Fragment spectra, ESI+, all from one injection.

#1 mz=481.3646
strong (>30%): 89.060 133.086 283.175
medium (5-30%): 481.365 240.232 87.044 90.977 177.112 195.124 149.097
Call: Low-mass fragments fit 149.097 C10H13O+, 133.086 C6H13O3+, 89.060 C4H9O2+, 87.044 C4H7O2+. Commonly read as 133.086 (polyethylene glycol unit), 89.060 (polyethylene glycol unit), though other structures fit. Formula: undetermined. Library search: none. Eluted at 6.7 min.

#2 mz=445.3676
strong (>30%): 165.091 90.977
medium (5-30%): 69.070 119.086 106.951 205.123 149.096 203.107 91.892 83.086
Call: Likely formula C29H48O3 ([M+H]+, ion C29H49O3+). Likely class: Prenol lipids. Confidence 0.75. Eluted at 6.9 min.
Ranked candidates for C29H48O3 [M+H]+: CC(=O)Oc1c(C)c(C)c2c(c1C)CCC(C)(CCCCCCCCCCCC(C)C)O2 (8%); Cc1c(C)c2c(c(C)c1O)CC(=O)C(C)(CCCC(C)CCCC(C)CCCC(C)C)O2 (4%); not listed (88%)
Peak formulas, by exact mass: 69.070: C5H9+; 83.086: C6H11+; 119.086: C9H11+; 149.096: C10H13O+; 165.091: C10H13O2+; 203.107: C13H15O2+; 205.123: C13H17O2+

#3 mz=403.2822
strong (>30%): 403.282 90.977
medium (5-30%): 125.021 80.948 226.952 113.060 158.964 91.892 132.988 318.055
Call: Best ion formula, uncertain: C23H40NaO4+. This ion alone may not settle the call. Eluted at 6.9 min.

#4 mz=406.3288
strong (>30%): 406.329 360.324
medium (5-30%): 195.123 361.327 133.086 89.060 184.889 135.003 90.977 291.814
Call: Likely formula C23H45NO3 ([M+Na]+, ion C23H45NNaO3+). This ion alone may not settle the call. Confidence 0.87. Eluted at 7.0 min.
Peak formulas, by exact mass: 360.324: C22H43NNaO+ (CH2O2 lost); 406.329: C23H45NNaO3+ precursor

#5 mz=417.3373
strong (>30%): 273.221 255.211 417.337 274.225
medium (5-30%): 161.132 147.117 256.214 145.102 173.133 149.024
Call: [M+H]+ of C27H44O3; best candidate, uncertain: Tigogenin, CC1CCC2(OC1)OC1CC3C4CCC5CC(O)CCC5(C)C4CCC3(C)C1C2C. Likely class: Prenol lipids. Confidence 0.55. Eluted at 7.1 min.
Ranked candidates for C27H44O3 [M+H]+: Tigogenin, CC1CCC2(OC1)OC1CC3C4CCC5CC(O)CCC5(C)C4CCC3(C)C1C2C (55%); CC1CCC2(OC1)OC1CC3C4CCC5CCC(O)CC5(C)C4CCC3(C)C1C2C (9%); CC1=C(CCC(C)CO)OC2CC3C4CCC5CC(O)CCC5(C)C4CCC3(C)C12 (3%); not listed (33%)
Peak formulas, by exact mass: 145.102: C11H13+; 147.117: C11H15+; 149.024: C8H5O3+; 161.132: C12H17+; 173.133: C13H17+; 255.211: C19H27+; 273.221: C19H29O+; 417.337: C27H45O3+ precursor

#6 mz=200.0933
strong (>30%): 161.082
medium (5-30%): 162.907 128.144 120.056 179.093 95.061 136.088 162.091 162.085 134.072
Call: Ranked ion formulas (unconfirmed): C10H10N5+ 0.65. Under C10H10N5+: fragments: 161.082 C8H9N4+, 134.072 C7H8N3+, 120.056 C6H6N3+, 95.061 C5H7N2+. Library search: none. Eluted at 7.3 min.

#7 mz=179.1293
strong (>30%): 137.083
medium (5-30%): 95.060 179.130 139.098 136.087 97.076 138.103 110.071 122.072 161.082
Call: Likely formula C9H14N4 ([M+H]+, ion C9H15N4+). Confidence 0.70. Eluted at 7.3 min.
Peak formulas, by exact mass: 95.060: C5H7N2+ (C4H8N2 lost); 97.076: C5H9N2+ (C4H6N2 lost); 110.071: C5H8N3+ (C4H7N lost); 122.072: C6H8N3+ (C3H7N lost); 136.087: C7H10N3+ (C2H5N lost); 137.083: C6H9N4+ (C3H6 lost); 138.103: C7H12N3+ (C2H3N lost); 139.098: C6H11N4+ (C3H4 lost); 179.130: C9H15N4+ precursor

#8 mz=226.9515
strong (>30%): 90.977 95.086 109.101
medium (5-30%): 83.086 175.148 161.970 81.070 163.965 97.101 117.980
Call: Reads as salt cluster ion (C3HO4F3Na3+). Confidence 0.95. Eluted at 7.4 min.

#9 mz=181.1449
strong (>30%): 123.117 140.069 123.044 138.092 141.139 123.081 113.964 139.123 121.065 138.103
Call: Ion formula C9H17N4+; adduct and structure open. This scan alone may not settle the call. Eluted at 8.2 min.

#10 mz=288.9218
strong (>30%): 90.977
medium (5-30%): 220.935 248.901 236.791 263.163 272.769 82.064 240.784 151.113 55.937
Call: Reads as inorganic or metal-containing ion. Confidence 0.80. Eluted at 9.9 min.

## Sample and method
Organism: Homo sapiens
Mass spectrometer: Q Exactive
Study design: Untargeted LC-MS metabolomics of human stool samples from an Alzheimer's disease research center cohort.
Material: stool
Project: U19 Stanford ADRC Samples
Keywords: metabolomics, stool samples
Accession: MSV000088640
